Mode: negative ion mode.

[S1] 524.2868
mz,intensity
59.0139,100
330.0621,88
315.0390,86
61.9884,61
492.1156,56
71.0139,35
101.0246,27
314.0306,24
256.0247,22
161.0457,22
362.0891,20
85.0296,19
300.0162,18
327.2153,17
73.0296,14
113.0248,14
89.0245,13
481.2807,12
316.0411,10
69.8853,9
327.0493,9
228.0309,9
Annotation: Best ion formula, uncertain: C27H42NO9-. Collision energy 27.5.
Fragment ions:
- 59.0139 C2H3O2-
- 71.0139 C3H3O2-
- 73.0296 C3H5O2-
- 85.0296 C4H5O2-
- 89.0245 C3H5O3-
- 101.0246 C4H5O3-
- 113.0248 C5H5O3-
- 161.0457 C6H9O5-
- 481.2807 C26H41O8- (loss of HNCO)

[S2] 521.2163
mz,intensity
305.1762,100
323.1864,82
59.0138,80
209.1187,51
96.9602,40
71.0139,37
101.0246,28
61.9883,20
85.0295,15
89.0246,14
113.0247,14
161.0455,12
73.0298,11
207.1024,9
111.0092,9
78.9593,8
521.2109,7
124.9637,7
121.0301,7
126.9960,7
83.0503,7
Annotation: Small ions: 113.0247 C5H5O3-, 111.0092 C5H3O3-, 101.0246 C4H5O3-, 89.0246 C3H5O3-, 85.0295 C4H5O2-, 83.0503 C5H7O-, 73.0298 C3H5O2-, 71.0139 C3H3O2-, 59.0138 C2H3O2-. Ranked ion formulas (unconfirmed): C22H37N2O10S- (score 0.08, explains 91%). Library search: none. Collision energy 27.5.

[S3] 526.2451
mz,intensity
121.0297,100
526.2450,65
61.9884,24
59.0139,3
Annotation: Ranked ion formulas (unconfirmed): C29H36NO8- (score 0.83, explains 94%). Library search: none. Collision energy 27.5.

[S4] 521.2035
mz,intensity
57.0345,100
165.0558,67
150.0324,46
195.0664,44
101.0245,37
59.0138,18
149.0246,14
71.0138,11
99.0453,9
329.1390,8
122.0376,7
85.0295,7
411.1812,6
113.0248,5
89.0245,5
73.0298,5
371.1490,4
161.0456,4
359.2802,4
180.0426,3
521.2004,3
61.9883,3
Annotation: Likely formula C26H34O11 ([M-H]-, ion C26H33O11-). Collision energy 27.5.
Fragment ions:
- 57.0345 C3H5O-
- 59.0138 C2H3O2-
- 71.0138 C3H3O2-
- 73.0298 C3H5O2-
- 85.0295 C4H5O2-
- 89.0245 C3H5O3-
- 99.0453 C5H7O2-
- 101.0245 C4H5O3-
- 113.0248 C5H5O3-
- 149.0246 C8H5O3-
- 150.0324 C8H6O3-•
- 165.0558 C9H9O3-
- 195.0664 C10H11O4-
- 329.1390 C19H21O5-
- 371.1490 C21H23O6-
- 411.1812 C24H27O6-
- 521.2004 precursor

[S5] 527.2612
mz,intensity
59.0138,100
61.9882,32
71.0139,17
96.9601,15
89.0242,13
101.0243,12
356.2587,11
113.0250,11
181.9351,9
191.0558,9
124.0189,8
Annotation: Ranked ion formulas (unconfirmed): C25H39N2O10- (score 0.56, explains 85%). Under C25H39N2O10-: fragments: 356.2587 C23H34NO2-, 191.0558 C7H11O6-, 113.0250 C5H5O3-, 101.0243 C4H5O3-, 89.0242 C3H5O3-, 71.0139 C3H3O2-, 59.0138 C2H3O2-. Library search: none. Collision energy 27.5.

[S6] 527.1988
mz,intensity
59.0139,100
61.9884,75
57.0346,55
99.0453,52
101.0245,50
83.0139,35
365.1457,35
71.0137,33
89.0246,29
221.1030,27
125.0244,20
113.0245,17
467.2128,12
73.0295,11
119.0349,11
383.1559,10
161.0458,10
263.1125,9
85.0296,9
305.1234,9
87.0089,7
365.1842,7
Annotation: Best ion formula, uncertain: C21H35O15-. Collision energy 27.5.
Fragment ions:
- 57.0346 C3H5O-
- 59.0139 C2H3O2-
- 71.0137 C3H3O2-
- 73.0295 C3H5O2-
- 83.0139 C4H3O2-
- 85.0296 C4H5O2-
- 87.0089 C3H3O3-
- 89.0246 C3H5O3-
- 99.0453 C5H7O2-
- 101.0245 C4H5O3-
- 113.0245 C5H5O3-
- 119.0349 C4H7O4-
- 125.0244 C6H5O3-
- 161.0458 C6H9O5-
- 221.1030 C9H17O6-
- 305.1234 C13H21O8-
- 365.1457 C15H25O10-
- 383.1559 C15H27O11-

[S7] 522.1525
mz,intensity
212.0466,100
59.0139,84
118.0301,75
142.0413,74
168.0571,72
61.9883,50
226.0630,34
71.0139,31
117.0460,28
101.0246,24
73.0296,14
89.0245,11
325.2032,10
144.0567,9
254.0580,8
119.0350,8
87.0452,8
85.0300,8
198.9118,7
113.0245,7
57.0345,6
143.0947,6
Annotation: Small ions: 144.0567 C8H6N3-, 117.0460 C7H5N2-, 113.0245 C5H5O3-, 101.0246 C4H5O3-, 89.0245 C3H5O3-, 87.0452 C4H7O2-, 85.0300 C4H5O2-, 73.0296 C3H5O2-, 71.0139 C3H3O2-, 59.0139 C2H3O2-, 57.0345 C3H5O-. No confident formula. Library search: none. Collision energy 27.5.

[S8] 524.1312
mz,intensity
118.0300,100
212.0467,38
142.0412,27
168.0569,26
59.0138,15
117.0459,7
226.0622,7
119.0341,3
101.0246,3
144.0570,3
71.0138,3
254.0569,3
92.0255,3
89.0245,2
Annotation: Small ions: 168.0569 C10H6N3-, 117.0459 C7H5N2-, 59.0138 C2H3O2-. Ranked ion formulas (unconfirmed): C25H22N3O10- (score 0.22, explains 100%). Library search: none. Collision energy 27.5.

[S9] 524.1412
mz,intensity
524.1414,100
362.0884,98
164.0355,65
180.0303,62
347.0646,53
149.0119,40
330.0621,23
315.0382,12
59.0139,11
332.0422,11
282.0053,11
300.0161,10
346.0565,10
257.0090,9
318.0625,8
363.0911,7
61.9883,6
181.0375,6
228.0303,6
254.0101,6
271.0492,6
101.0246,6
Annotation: Precursor loses C6H10O5 to 362.0884. Ranked ion formulas (unconfirmed): C23H26NO13- (score 0.89, explains 97%); C24H30NO8S2- (score 0.10, explains 100%). The first would be C23H27NO13 as [M-H]-. Under C23H26NO13-: fragments: 362.0884 C17H16NO8-, 346.0565 C16H12NO8-, 332.0422 C15H10NO8-, 330.0621 C16H12NO7-, 318.0625 C15H12NO7-, 180.0303 C8H6NO4-, 164.0355 C8H6NO3-, 101.0246 C4H5O3-, 59.0139 C2H3O2-. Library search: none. Collision energy 27.5.

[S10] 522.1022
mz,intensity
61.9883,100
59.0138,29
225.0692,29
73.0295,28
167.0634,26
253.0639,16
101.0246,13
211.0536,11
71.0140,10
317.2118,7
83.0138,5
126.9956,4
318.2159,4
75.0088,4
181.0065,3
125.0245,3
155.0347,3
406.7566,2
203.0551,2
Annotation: Small ions: 101.0246 C4H5O3-, 73.0295 C3H5O2-, 71.0140 C3H3O2-, 59.0138 C2H3O2-. No confident formula. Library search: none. Collision energy 27.5.

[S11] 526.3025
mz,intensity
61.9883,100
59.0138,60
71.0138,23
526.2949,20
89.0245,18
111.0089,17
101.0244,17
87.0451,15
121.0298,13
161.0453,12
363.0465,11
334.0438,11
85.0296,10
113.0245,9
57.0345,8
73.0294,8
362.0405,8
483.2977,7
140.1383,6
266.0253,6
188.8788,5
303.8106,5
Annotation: Best ion formula, uncertain: C27H44NO9-. Collision energy 27.5.
Fragment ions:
- 57.0345 C3H5O-
- 59.0138 C2H3O2-
- 71.0138 C3H3O2-
- 73.0294 C3H5O2-
- 85.0296 C4H5O2-
- 87.0451 C4H7O2-
- 89.0245 C3H5O3-
- 101.0244 C4H5O3-
- 111.0089 C5H3O3-
- 113.0245 C5H5O3-
- 121.0298 C7H5O2-
- 161.0453 C6H9O5-
- 483.2977 C26H43O8- (loss of HNCO)

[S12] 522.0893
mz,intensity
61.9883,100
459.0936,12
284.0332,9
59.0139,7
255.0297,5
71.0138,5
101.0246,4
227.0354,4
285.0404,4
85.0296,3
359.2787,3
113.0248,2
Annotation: Ranked ion formulas (unconfirmed): C22H20NO14- (score 0.82, explains 96%). Under C22H20NO14-: fragment formulas: 101.0246 C4H5O3-, 71.0138 C3H3O2-, 59.0139 C2H3O2-. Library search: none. Collision energy 27.5.

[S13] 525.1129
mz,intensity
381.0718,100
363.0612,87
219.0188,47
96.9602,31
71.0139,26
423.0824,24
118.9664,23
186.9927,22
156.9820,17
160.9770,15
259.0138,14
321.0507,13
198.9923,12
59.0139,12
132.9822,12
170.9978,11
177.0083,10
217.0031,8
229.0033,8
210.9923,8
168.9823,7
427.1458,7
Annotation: Precursor loses C6H10O5 to 363.0612. Small ions: 71.0139 C3H3O2-, 59.0139 C2H3O2-. No confident formula. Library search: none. Collision energy 27.5.

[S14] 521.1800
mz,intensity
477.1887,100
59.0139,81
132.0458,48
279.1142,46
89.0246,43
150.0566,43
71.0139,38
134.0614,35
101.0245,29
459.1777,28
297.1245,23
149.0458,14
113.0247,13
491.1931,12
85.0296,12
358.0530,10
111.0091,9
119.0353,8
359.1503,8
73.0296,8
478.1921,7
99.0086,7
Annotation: Small ions: 149.0458 C5H9O5-, 119.0353 C4H7O4-, 113.0247 C5H5O3-, 111.0091 C5H3O3-, 101.0245 C4H5O3-, 99.0086 C4H3O3-, 89.0246 C3H5O3-, 85.0296 C4H5O2-, 73.0296 C3H5O2-, 71.0139 C3H3O2-, 59.0139 C2H3O2-. No confident formula. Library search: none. Collision energy 27.5.

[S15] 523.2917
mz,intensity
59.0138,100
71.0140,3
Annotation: Best ion formula, uncertain: C28H43O9-. Collision energy 27.5.
Fragment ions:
- 59.0138 C2H3O2-
Chance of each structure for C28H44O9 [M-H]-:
- 0.08 Xylongoic acid C, CC(=O)OCC1OC(OCCC2(C)CCC3C(=CCC4C(C)(C(=O)O)CCCC34C)C2)C(O)C(O)C1O
- 0.07 CC(=O)OC1C(OCCC2(C)CCC3C(=CCC4C(C)(C(=O)O)CCCC34C)C2)OC(CO)C(O)C1O (in silico)
- 0.03 C=CC(C)(CCC1C(=C)CCC2C(C)(C(=O)O)CCCC12C)OC1OC(CO)C(O)C(O)C1OC(C)=O (in silico)
- 0.82 not listed

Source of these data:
Species named by the depositors: Aconitum carmichaelii
Instrument: Q Exactive
Dataset: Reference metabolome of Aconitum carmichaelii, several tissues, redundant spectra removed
